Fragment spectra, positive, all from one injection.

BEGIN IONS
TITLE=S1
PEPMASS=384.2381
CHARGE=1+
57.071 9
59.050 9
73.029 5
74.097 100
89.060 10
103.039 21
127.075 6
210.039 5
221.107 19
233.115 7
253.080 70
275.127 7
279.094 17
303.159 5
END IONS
Small ions: 103.039 C4H7O3+, 89.060 C4H9O2+. No confident formula. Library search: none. RT 263 s.

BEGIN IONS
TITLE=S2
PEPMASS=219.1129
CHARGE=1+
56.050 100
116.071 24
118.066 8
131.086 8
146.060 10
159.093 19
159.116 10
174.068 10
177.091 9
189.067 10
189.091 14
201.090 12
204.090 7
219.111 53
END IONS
Losses from the precursor: C2H4O2 to 159.093. Small ions: 131.086 C10H11+. No confident formula. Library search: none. RT 263 s.

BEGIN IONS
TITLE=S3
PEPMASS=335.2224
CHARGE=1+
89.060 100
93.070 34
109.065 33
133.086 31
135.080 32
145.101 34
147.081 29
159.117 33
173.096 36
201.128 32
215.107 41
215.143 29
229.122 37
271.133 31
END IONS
Tentative composition C20H31O4+. Confidence 0.60. RT 265 s.

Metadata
Source given for the study: environmental samples
Acquired on: Q Exactive HF
Preparation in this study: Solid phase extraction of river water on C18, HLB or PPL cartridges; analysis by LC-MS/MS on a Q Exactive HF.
Extract: PPL solid phase extraction
Material: river water dissolved organic matter
Data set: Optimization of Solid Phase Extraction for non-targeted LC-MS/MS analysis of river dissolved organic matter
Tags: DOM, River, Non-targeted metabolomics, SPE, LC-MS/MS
